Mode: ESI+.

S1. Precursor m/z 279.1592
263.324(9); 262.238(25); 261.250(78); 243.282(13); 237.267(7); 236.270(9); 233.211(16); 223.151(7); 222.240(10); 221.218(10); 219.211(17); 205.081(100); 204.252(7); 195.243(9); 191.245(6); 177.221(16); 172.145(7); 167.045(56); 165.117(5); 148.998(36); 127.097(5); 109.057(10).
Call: The ion is C16H23O4+. This scan alone may not settle the call. Some main peaks are unassigned, so the spectrum may be mixed. It comes off at 4720 s.

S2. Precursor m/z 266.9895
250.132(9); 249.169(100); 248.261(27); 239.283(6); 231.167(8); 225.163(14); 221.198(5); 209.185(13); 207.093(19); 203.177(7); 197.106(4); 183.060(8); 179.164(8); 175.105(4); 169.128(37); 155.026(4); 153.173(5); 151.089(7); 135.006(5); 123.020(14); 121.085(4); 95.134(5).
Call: Likely inorganic or metal-containing ion. This scan alone may not settle the call. Confidence 0.78. It comes off at 4733 s.

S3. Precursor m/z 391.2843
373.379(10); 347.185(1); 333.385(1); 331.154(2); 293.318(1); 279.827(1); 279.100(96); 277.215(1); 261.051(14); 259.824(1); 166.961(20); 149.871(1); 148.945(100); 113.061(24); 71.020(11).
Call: Ion formula probably C24H39O4+. This scan alone may not settle the call. Some main peaks are unassigned, so the spectrum may be mixed. It comes off at 4653 s.

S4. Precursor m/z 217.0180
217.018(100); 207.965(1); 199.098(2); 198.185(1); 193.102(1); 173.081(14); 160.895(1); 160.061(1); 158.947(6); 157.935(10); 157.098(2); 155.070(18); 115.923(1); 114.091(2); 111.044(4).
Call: By mass alone: 111.044 C6H7O2+. No confident formula. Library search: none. It comes off at 4724 s.

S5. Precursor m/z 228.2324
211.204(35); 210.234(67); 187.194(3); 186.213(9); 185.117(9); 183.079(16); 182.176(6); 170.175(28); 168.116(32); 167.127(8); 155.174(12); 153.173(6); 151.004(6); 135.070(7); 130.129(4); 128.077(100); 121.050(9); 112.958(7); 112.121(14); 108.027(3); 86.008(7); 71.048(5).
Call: Ion formula probably C14H30NO+. Some main peaks are unassigned, so the spectrum may be mixed. It comes off at 4751 s.

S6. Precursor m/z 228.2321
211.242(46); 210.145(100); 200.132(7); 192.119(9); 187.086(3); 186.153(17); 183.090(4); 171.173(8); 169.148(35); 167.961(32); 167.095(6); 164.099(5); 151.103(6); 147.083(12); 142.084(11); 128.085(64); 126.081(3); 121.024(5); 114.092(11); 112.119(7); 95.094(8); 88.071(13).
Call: Ion formula probably C14H30NO+. Some main peaks are unassigned, so the spectrum may be mixed. It comes off at 4690 s.

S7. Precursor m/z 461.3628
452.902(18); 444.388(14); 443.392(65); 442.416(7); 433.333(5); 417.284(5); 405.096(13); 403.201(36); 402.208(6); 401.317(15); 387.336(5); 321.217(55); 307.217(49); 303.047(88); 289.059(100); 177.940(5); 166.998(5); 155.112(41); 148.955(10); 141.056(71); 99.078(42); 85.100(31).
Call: Ion formula probably C29H49O4+. This scan alone may not settle the call. Some main peaks are unassigned, so the spectrum may be mixed. It comes off at 4680 s.

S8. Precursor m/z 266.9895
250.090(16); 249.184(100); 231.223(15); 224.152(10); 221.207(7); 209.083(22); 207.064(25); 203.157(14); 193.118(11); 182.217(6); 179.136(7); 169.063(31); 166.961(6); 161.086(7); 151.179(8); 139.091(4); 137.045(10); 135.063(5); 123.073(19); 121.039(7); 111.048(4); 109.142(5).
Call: Likely inorganic or metal-containing ion. This scan alone may not settle the call. Confidence 0.78. It comes off at 4671 s.

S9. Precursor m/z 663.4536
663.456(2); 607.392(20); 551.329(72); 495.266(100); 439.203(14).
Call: Tentatively Tris(2,4-di-tert-butylphenyl)phosphate, CC(C)(C)c1ccc(OP(=O)(Oc2ccc(C(C)(C)C)cc2C(C)(C)C)Oc2ccc(C(C)(C)C)cc2C(C)(C)C)c(C(C)(C)C)c1 (C42H63O4P, [M+H]+). Class: Organic phosphoric acids and derivatives. Confidence 0.54. It comes off at 4721 s.
Ranked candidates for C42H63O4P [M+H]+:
- Tris(2,4-di-tert-butylphenyl)phosphate, CC(C)(C)c1ccc(OP(=O)(Oc2ccc(C(C)(C)C)cc2C(C)(C)C)Oc2ccc(C(C)(C)C)cc2C(C)(C)C)c(C(C)(C)C)c1 (0.54)
- tris(3,5-ditert-butylphenyl) phosphate, CC(C)(C)c1cc(OP(=O)(Oc2cc(C(C)(C)C)cc(C(C)(C)C)c2)Oc2cc(C(C)(C)C)cc(C(C)(C)C)c2)cc(C(C)(C)C)c1 (0.04)
- not listed (0.42)
Annotated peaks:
- m/z 663.456 precursor
- m/z 607.392 C38H56O4P+ (loss of C4H8)
- m/z 551.329 C34H48O4P+
- m/z 495.266 C30H40O4P+
- m/z 439.203 C26H32O4P+

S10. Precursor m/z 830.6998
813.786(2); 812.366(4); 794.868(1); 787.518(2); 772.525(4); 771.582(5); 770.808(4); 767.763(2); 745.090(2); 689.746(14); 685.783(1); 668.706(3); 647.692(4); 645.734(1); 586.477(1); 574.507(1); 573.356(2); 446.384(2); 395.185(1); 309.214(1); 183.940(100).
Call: Ion formula probably C48H97NO7P+. This scan alone may not settle the call. Some main peaks are unassigned, so the spectrum may be mixed. It comes off at 4676 s.

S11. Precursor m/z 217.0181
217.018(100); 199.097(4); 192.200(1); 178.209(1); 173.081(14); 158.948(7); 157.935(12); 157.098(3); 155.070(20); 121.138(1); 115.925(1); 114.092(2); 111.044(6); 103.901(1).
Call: By mass alone: 111.044 C6H7O2+. No confident formula. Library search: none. It comes off at 4662 s.

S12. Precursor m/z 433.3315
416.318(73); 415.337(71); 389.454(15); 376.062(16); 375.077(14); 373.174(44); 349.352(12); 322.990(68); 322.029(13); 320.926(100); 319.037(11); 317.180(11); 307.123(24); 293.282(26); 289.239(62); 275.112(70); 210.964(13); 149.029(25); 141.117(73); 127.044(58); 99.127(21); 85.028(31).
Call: Ion formula probably C27H45O4+. Some main peaks are unassigned, so the spectrum may be mixed. It comes off at 4746 s.

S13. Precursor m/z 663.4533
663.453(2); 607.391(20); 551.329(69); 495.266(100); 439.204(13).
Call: Tentatively Tris(2,4-di-tert-butylphenyl)phosphate, CC(C)(C)c1ccc(OP(=O)(Oc2ccc(C(C)(C)C)cc2C(C)(C)C)Oc2ccc(C(C)(C)C)cc2C(C)(C)C)c(C(C)(C)C)c1 (C42H63O4P, [M+H]+). Class: Organic phosphoric acids and derivatives. Confidence 0.54. It comes off at 4660 s.
Ranked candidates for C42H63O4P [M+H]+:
- Tris(2,4-di-tert-butylphenyl)phosphate, CC(C)(C)c1ccc(OP(=O)(Oc2ccc(C(C)(C)C)cc2C(C)(C)C)Oc2ccc(C(C)(C)C)cc2C(C)(C)C)c(C(C)(C)C)c1 (0.54)
- tris(3,5-ditert-butylphenyl) phosphate, CC(C)(C)c1cc(OP(=O)(Oc2cc(C(C)(C)C)cc(C(C)(C)C)c2)Oc2cc(C(C)(C)C)cc(C(C)(C)C)c2)cc(C(C)(C)C)c1 (0.04)
- not listed (0.42)
Annotated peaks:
- m/z 663.453 precursor
- m/z 607.391 C38H56O4P+ (loss of C4H8)
- m/z 551.329 C34H48O4P+
- m/z 495.266 C30H40O4P+
- m/z 439.204 C26H32O4P+

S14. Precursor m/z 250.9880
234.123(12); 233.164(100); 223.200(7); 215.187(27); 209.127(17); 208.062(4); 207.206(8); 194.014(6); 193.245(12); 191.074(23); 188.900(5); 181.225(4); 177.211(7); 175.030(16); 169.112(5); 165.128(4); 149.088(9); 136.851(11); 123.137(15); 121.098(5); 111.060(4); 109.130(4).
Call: Likely inorganic or metal-containing ion. This scan alone may not settle the call. Confidence 0.78. It comes off at 4700 s.

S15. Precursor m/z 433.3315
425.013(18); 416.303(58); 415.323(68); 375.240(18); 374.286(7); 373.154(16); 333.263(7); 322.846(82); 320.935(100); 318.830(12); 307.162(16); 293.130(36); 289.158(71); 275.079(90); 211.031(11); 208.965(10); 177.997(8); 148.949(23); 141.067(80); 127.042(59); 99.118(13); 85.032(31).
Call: Ion formula probably C27H45O4+. This scan alone may not settle the call. Some main peaks are unassigned, so the spectrum may be mixed. It comes off at 4658 s.

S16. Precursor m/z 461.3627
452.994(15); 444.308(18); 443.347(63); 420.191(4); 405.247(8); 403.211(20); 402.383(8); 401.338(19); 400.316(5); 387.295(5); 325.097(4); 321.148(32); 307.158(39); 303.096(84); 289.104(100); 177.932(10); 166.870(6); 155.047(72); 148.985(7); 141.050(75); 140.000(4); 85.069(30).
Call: Ion formula probably C29H49O4+. This scan alone may not settle the call. Some main peaks are unassigned, so the spectrum may be mixed. It comes off at 4740 s.

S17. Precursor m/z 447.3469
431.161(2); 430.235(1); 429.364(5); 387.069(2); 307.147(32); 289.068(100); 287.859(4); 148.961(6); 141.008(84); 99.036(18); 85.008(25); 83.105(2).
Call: Ion formula probably C28H47O4+. This scan alone may not settle the call. Some main peaks are unassigned, so the spectrum may be mixed. It comes off at 4705 s.

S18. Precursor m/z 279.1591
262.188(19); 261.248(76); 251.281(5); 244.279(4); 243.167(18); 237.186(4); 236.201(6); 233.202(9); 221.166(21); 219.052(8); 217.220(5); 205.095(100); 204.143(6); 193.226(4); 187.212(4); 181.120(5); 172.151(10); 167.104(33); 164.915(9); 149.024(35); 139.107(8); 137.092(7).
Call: Ion formula probably C16H23O4+. Some main peaks are unassigned, so the spectrum may be mixed. It comes off at 4648 s.

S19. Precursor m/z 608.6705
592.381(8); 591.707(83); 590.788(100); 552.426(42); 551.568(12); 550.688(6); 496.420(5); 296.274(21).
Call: Likely inorganic or metal-containing ion. Confidence 0.80. It comes off at 4752 s.

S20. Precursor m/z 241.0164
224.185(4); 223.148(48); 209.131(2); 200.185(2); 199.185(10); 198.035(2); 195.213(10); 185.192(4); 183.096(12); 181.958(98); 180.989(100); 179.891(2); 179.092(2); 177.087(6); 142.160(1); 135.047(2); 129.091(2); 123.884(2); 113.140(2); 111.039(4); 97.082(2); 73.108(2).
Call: Likely inorganic or metal-containing ion. This scan alone may not settle the call. Confidence 0.78. It comes off at 4744 s.

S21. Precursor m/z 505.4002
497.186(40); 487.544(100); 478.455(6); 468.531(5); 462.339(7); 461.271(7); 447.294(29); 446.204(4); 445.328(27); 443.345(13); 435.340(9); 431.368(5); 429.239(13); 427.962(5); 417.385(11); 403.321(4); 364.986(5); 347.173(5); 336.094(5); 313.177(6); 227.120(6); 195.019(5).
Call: Ion formula probably C30H53N2O4+. This scan alone may not settle the call. It comes off at 4734 s.

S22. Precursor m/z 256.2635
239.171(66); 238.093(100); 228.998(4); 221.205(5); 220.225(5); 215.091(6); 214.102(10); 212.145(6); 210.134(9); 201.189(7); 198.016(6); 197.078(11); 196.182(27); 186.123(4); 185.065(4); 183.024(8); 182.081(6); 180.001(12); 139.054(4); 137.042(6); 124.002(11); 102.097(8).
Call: Ion formula probably C16H34NO+. It comes off at 4673 s.

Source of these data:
Organism or sample type: Homo sapiens
Instrument: LTQ Orbitrap Velos
Method: lipidomics, positive mode
Material: Calu-3 2B4 cells
Treatment: mock infection
Time: 18 hours
Project: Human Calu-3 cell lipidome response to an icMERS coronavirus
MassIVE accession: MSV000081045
